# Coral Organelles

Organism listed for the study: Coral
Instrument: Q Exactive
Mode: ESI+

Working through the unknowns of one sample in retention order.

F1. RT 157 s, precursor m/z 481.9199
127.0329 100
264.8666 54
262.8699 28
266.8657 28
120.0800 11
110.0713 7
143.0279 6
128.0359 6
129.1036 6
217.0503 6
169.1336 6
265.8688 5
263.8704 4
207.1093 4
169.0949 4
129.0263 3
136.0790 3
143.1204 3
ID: Small ions: 169.1336 C9H17N2O+, 110.0713 C5H8N3+. Formula: undetermined. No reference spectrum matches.

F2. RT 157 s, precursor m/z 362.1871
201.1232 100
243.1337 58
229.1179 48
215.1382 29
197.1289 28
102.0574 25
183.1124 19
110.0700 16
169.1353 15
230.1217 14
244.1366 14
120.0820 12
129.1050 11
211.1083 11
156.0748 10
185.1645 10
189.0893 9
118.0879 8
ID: Formula: undetermined. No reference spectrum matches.

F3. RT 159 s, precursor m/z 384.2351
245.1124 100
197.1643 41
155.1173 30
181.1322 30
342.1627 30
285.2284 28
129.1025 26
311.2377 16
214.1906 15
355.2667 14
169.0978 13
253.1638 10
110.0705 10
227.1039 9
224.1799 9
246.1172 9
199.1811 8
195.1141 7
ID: Small ions: 169.0978 C8H13N2O2+, 129.1025 C6H13N2O+. Formula: undetermined. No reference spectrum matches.

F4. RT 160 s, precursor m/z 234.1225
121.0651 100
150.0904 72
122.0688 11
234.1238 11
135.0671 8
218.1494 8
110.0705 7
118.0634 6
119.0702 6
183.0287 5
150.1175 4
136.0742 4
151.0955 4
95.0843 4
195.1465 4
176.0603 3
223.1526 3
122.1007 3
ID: Small ions: 121.0651 C8H9O+. Formula: undetermined. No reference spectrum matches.

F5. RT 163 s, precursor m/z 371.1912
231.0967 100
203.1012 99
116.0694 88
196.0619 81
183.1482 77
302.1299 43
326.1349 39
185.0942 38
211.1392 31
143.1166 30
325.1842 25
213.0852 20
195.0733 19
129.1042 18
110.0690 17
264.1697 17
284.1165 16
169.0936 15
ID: Formula: undetermined. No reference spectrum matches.

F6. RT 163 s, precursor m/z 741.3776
325.1861 100
440.2460 50 C15H34N7O8+
230.1133 42 C9H16N3O4+
231.0967 37 C7H13N5O4+•
211.1435 34 C11H19N2O2+
326.1888 28
183.1484 25
396.2232 25
302.1353 24
626.3155 20
297.1864 18
511.2820 18
213.0845 18
399.1859 17
441.2549 14
203.0976 14
169.0974 10 C8H13N2O2+
326.1300 9
ID: Ion formula probably C32H53N8O12+.

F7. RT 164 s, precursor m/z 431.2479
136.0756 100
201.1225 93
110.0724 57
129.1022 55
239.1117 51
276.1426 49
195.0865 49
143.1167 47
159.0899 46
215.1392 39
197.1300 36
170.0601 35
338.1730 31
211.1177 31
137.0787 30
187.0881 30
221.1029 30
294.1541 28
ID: Small ions: 136.0756 C8H10NO+, 129.1022 C6H13N2O+. Formula: undetermined. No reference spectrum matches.

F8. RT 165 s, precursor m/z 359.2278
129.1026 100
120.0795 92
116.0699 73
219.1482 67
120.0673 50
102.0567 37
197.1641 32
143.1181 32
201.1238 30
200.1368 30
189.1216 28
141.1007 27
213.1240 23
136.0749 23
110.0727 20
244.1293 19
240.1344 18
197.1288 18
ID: Small ions: 143.1181 C7H15N2O+, 129.1026 C6H13N2O+. Formula: undetermined. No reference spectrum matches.

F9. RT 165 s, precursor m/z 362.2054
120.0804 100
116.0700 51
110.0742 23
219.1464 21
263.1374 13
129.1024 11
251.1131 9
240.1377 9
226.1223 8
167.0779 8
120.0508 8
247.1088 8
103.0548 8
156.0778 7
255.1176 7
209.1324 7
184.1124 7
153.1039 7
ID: Small ions: 129.1024 C6H13N2O+, 120.0804 C8H10N+, 103.0548 C8H7+. Formula: undetermined. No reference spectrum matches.

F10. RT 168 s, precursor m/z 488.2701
201.1220 100
215.1377 41
120.0812 41 C8H10N+
136.0749 38 C8H10NO+
187.1082 34 C8H15N2O3+
229.1111 32
199.1770 30
129.1034 28
157.1331 27 C8H17N2O+
181.1357 27
185.1304 24
217.1142 24
185.1636 21
195.1469 20
116.0692 20
197.1262 20
156.0746 19
209.1264 19
ID: Ion formula probably C21H38N5O8+. The call may need more than this one scan.

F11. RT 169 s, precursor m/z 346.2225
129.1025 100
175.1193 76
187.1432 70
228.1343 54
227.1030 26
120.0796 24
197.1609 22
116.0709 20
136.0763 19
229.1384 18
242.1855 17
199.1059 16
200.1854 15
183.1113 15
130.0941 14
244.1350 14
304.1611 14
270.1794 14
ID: Small ions: 136.0763 C8H10NO+, 129.1025 C6H13N2O+, 116.0709 C5H10NO2+. Formula: undetermined. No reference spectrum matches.

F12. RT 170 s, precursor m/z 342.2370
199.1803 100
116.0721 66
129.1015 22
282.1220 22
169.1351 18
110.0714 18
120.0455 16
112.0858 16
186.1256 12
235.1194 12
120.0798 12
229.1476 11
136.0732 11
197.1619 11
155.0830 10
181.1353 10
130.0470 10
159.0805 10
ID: Small ions: 110.0714 C5H8N3+. Formula: undetermined. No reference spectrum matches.

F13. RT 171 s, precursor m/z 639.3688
272.1590 100 C10H20N6O3+•
342.1662 64 C15H24N3O6+
197.1264 57 C8H15N5O+•
169.1312 40
254.1478 39
245.1158 29 C13H15N3O2+•
199.1795 23
235.1155 23 C6H15N6O4+
173.1278 21 C8H17N2O2+
171.1108 19
120.0828 18
602.0210 17
169.0954 15 C6H11N5O+•
211.1425 15 C9H17N5O+•
173.0900 14
201.1203 14
136.0737 14
343.1634 13
ID: Ion formula probably C30H51N6O9+. A better scan would help confirm this.

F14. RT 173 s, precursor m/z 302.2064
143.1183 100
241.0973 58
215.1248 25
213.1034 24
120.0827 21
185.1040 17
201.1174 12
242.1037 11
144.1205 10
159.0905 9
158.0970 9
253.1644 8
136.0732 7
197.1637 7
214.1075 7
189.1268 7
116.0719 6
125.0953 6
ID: Small ions: 143.1183 C7H15N2O+. Formula: undetermined. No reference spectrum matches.

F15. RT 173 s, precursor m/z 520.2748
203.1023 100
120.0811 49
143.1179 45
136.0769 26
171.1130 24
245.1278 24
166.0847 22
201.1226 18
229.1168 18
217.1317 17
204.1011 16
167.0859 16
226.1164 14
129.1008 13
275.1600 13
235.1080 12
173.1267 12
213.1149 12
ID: Small ions: 171.1130 C8H15N2O2+, 143.1179 C7H15N2O+, 120.0811 C8H10N+. Formula: undetermined. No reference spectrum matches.

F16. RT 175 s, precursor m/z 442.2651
214.1175 100
116.0696 44
186.1238 33 C8H16N3O2+
229.1527 30
185.1649 12 C10H21N2O+
183.1133 11 C9H15N2O2+
129.1017 10 C6H13N2O+
183.1488 10 C10H19N2O+
115.0500 10 C4H7N2O2+
215.1393 10 C10H19N2O3+
187.1051 10
200.1357 8
169.0981 8 C8H13N2O2+
215.1165 8
201.1254 8
157.0761 7 C10H9N2+
300.2128 7
120.0786 7
ID: Ion formula probably C20H36N5O6+. A better scan would help confirm this.

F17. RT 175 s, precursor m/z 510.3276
213.1240 100 C10H17N2O3+
213.0845 25
199.1815 22 C11H23N2O+
120.0775 20 C3H10N3O2+
227.1736 19
183.1508 17
197.1272 16 C8H15N5O+•
136.0750 16 C8H10NO+
116.0716 15 C5H10NO2+
201.1214 13
211.1445 12 C11H19N2O2+
187.1051 12
214.1282 12
110.0697 12
143.1178 12 C7H15N2O+
239.1183 12 C15H15N2O+
129.1018 11 C6H13N2O+
141.1019 9 C7H13N2O+
ID: Ion formula probably C25H44N5O6+. A better scan would help confirm this.

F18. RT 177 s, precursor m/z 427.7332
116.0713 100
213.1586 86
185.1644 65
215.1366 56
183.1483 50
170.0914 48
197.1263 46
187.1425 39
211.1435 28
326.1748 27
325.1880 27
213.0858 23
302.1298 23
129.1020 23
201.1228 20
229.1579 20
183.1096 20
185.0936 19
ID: Small ions: 129.1020 C6H13N2O+, 116.0713 C5H10NO2+. Formula: undetermined. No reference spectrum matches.

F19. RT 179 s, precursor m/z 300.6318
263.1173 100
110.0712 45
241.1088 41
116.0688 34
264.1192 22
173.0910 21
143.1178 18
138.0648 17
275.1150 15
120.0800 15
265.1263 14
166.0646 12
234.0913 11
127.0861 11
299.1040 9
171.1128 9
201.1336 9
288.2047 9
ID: Formula: undetermined. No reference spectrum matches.

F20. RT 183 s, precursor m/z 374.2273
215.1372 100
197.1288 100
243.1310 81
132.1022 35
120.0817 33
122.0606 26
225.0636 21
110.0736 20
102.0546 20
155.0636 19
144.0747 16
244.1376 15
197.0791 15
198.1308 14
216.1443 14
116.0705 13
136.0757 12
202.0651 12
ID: Small ions: 136.0757 C8H10NO+, 132.1022 C6H14NO2+, 122.0606 C7H8NO+, 116.0705 C5H10NO2+, 102.0546 C4H8NO2+. Formula: undetermined. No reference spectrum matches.

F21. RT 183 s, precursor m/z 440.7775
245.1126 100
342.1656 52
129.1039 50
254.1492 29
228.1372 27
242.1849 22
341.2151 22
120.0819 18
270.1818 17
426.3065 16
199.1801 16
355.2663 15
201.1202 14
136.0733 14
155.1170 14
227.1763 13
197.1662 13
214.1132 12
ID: Formula: undetermined. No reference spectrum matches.

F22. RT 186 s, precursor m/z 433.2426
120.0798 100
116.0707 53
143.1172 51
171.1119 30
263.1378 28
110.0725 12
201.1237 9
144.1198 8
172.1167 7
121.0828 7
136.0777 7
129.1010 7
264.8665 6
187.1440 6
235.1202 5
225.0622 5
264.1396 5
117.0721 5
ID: C22H33N4O5+; most likely C22H32N4O5 as [M+H]+. No structure assigned.

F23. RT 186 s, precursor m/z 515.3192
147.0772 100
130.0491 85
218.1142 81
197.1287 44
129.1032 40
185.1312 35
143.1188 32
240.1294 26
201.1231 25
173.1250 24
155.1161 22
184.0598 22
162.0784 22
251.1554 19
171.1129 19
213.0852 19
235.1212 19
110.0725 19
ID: Small ions: 171.1129 C8H15N2O2+. Formula: undetermined. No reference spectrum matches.

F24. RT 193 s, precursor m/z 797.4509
471.2546 100 C19H39N2O11+
212.1024 65 C9H14N3O3+
325.1851 43
214.1177 41 C7H14N6O2+•
472.2622 19
797.4438 15 C35H61N10O11+ precursor
327.1992 11
260.1598 11 C11H22N3O4+
297.1866 11
651.3813 10
454.2271 9
584.3305 8 C27H46N5O9+
147.0764 7 C5H11N2O3+
538.2943 6 C19H40N9O9+
213.1001 6
326.1903 6
652.3791 5
200.1398 5 C9H18N3O2+
ID: Ion formula probably C35H61N10O11+.

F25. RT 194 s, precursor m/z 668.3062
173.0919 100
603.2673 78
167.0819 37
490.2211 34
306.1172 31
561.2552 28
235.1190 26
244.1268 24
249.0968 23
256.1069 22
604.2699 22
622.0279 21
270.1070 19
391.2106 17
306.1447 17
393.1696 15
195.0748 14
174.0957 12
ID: Small ions: 173.0919 C7H13N2O3+, 167.0819 C8H11N2O2+. Formula: undetermined. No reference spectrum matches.
